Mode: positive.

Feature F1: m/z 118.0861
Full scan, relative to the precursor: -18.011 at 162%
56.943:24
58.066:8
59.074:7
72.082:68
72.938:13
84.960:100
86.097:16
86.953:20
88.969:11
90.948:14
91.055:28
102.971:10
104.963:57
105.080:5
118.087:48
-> Neutral losses: CH2O2 to 72.082. Composition C5H12NO2+; not identified further. Much of the strong signal is not assigned to this ion. Eluted at 1138 s. Energy setting: 30.

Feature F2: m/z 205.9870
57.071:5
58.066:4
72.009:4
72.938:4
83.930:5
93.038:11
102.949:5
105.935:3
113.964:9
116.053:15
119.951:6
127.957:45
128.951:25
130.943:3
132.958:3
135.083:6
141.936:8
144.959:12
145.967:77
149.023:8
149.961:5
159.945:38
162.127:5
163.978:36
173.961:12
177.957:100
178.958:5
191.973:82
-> Reads as inorganic or metal-containing ion. (p = 0.80). Eluted at 1138 s. Energy setting: 30.

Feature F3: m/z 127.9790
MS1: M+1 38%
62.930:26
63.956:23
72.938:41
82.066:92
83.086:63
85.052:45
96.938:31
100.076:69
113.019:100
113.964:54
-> Reads as inorganic or metal-containing ion. This scan alone may not settle the call. (p = 0.78). Eluted at 1141 s. Energy setting: 30.

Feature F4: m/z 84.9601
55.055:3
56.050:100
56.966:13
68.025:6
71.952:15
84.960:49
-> Neutral losses: CO to 56.966. Formula: undetermined. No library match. Eluted at 1142 s. Energy setting: 30.

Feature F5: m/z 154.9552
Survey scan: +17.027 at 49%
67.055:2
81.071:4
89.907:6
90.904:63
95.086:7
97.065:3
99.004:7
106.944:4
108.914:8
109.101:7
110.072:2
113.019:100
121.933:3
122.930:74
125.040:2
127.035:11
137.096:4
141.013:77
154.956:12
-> Neutral losses: CH4O to 122.930. Formula: undetermined. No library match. Eluted at 1137 s. Energy setting: 30.

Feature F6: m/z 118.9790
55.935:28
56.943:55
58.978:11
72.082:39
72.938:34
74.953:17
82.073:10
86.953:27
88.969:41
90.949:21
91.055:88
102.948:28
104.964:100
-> Reads as inorganic or metal-containing ion. (p = 0.80). Eluted at 1137 s. Energy setting: 30.

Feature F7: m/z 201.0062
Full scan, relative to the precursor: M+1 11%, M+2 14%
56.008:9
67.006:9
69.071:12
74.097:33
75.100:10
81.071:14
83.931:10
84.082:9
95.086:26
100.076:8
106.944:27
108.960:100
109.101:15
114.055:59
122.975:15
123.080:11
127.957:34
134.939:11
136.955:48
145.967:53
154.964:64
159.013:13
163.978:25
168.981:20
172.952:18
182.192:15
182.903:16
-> Reads as metal adduct ion. (p = 0.55). Eluted at 1143 s. Energy setting: 30.

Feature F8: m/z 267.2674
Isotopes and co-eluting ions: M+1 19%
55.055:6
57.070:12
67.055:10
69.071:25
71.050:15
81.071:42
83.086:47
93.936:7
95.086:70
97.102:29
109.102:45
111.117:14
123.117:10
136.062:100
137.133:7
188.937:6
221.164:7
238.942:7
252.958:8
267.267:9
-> Assigned ions: 109.102 C8H13+, 97.102 C7H13+, 95.086 C7H11+, 83.086 C6H11+, 81.071 C6H9+, 69.071 C5H9+. C18H35O+; most likely C18H34O as [M+H]+. No structure assigned. (p = 0.72). Eluted at 1144 s. Energy setting: 30.

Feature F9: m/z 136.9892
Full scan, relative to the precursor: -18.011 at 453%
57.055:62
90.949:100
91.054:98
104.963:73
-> Reads as iron adduct ion (FeC2H9O3+). This scan alone may not settle the call. (p = 0.93). Eluted at 1136 s. Energy setting: 30.

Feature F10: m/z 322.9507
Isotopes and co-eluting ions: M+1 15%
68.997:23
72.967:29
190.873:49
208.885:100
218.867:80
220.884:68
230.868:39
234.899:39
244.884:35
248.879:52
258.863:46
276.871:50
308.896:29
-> Reads as inorganic or metal-containing ion. (p = 0.80). Eluted at 1135 s. Energy setting: 30.

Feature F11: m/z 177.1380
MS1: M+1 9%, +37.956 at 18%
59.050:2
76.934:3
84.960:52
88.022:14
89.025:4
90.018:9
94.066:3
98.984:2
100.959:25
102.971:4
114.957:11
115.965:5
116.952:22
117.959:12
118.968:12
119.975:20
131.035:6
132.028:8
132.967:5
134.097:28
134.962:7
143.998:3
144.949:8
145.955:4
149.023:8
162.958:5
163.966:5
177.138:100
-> Best ion formula, uncertain: C11H17N2+. This spectrum alone may not be enough to confirm it. Much of the strong signal is not assigned to this ion. Eluted at 1139 s. Energy setting: 30.

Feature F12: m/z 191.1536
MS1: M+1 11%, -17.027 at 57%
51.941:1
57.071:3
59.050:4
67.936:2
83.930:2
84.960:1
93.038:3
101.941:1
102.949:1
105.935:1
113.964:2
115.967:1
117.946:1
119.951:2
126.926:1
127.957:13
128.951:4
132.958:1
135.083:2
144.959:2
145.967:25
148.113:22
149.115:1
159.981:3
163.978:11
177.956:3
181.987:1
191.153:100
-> Low-mass fragments fit 148.113 C10H14N+. Formula: undetermined. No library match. Eluted at 1142 s. Energy setting: 30.

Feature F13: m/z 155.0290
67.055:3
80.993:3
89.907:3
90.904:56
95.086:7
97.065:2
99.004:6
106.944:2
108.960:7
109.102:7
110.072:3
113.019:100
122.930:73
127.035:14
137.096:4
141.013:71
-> Neutral losses: CO to 127.035, C2H2O to 113.019. Formula: undetermined. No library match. Eluted at 1139 s. Energy setting: 30.

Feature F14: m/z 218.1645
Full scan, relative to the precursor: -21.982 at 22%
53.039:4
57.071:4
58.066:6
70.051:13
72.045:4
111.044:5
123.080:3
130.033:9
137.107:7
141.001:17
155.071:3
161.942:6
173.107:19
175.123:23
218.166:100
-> Neutral losses: C2H7N to 173.107. Main product ions: 175.123 C11H15N2+, 173.107 C11H13N2+, 137.107 C8H13N2+, 58.066 C3H8N+, 57.071 C4H9+, 53.039 C4H5+. Best ion formula, uncertain: C13H20N3+. (p = 0.51). Eluted at 1134 s. Energy setting: 30.

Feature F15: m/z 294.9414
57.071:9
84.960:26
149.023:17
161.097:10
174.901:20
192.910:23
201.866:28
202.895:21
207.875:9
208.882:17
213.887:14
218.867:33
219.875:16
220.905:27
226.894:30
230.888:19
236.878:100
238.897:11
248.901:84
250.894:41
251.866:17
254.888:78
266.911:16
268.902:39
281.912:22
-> Reads as inorganic or metal-containing ion. (p = 0.80). Eluted at 1133 s. Energy setting: 30.

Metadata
Organism: Homo sapiens
Acquired on: Agilent 6545 QTOF
Preparation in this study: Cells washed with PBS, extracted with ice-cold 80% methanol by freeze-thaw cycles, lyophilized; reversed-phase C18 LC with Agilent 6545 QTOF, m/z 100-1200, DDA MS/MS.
This injection: genotype: control (empty vector); material: breast cancer cells; extract: 80% methanol; strain: MDA-MB-231; chromatography: Reversed phase; Agilent InfityLab Poroshell 120 SB-C18 (100 x 2.1mm, 2.7um)
Study: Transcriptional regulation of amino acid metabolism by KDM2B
